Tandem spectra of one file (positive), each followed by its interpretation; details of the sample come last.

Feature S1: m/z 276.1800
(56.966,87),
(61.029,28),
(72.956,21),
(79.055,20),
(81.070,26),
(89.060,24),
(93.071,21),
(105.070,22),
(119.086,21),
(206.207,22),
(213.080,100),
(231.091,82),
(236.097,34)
Ion formula probably C13H26NO5+. A better scan would help confirm this. RT 335 s.

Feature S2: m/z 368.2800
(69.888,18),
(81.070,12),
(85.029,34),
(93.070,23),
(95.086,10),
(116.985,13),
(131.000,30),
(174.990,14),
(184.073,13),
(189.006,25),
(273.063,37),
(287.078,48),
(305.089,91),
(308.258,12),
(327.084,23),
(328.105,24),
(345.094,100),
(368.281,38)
Ion formula probably C21H38NO4+. A better scan would help confirm this. Some main peaks are unassigned, so the spectrum may be mixed. RT 335 s.

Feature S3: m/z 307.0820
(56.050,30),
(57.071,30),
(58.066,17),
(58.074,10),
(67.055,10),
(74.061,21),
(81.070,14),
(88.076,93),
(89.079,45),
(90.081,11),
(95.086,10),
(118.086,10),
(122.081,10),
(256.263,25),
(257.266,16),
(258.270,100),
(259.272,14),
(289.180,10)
By mass alone: 122.081 C4H12NO3+, 118.086 C5H12NO2+, 95.086 C7H11+, 88.076 C4H10NO+, 81.070 C6H9+, 74.061 C3H8NO+, 67.055 C5H7+, 58.066 C3H8N+, 57.071 C4H9+, 56.050 C3H6N+. RT 336 s.

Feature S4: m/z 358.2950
(55.055,38) C4H7+,
(67.055,39) C5H7+,
(69.070,65) C5H9+,
(81.070,84) C6H9+,
(93.070,60) C7H9+,
(95.086,81) C7H11+,
(97.065,21) C6H9O+,
(105.070,54) C8H9+,
(107.086,40) C8H11+,
(119.085,33) C9H11+,
(121.101,52) C9H13+,
(133.101,44) C10H13+,
(135.117,75) C10H15+,
(145.101,45) C11H13+,
(159.116,41) C12H15+,
(287.117,67),
(340.153,68),
(341.247,100)
Ion formula probably C20H40NO4+. Class: Fatty Acyls. A better scan would help confirm this. RT 336 s.

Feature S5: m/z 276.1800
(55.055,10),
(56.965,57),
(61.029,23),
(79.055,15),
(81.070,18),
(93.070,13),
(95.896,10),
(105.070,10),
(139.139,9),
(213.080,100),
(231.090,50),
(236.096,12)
Ion formula probably C13H26NO5+. A better scan would help confirm this. RT 336 s.

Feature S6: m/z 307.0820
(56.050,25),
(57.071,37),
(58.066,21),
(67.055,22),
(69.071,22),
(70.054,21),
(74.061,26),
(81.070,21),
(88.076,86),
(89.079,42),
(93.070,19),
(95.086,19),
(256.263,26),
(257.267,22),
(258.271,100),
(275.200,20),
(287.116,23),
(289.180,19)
Ion formula probably C15H15O7+. This spectrum alone may not be enough to confirm it. RT 337 s.

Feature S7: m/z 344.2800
(55.019,39) C3H3O+,
(67.055,49) C5H7+,
(69.071,25) C5H9+,
(71.086,24) C5H11+,
(79.055,49) C6H7+,
(81.070,48) C6H9+,
(91.055,45) C7H7+,
(93.070,56) C7H9+,
(95.086,70) C7H11+,
(105.070,24) C8H9+,
(107.086,31) C8H11+,
(113.096,26) C7H13O+,
(119.086,28) C9H11+,
(125.096,63) C8H13O+,
(133.101,26) C10H13+,
(151.112,29) C10H15O+,
(153.091,100) C9H13O2+,
(291.195,24)
Ion formula probably C19H38NO4+. RT 338 s.

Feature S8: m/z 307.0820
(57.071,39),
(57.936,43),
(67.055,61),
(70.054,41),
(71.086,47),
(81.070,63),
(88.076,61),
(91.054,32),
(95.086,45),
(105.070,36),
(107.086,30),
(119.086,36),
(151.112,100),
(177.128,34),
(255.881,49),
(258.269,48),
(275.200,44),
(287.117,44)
Ion formula probably C15H15O7+. This spectrum alone may not be enough to confirm it. RT 339 s.

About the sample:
Sample origin: Papio
Mass spectrometer: Q Exactive
Preparation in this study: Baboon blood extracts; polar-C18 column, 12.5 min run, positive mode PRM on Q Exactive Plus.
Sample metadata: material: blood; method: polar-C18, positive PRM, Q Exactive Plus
Title: Massive UTEP BB Pos PRM 04192019
Accession: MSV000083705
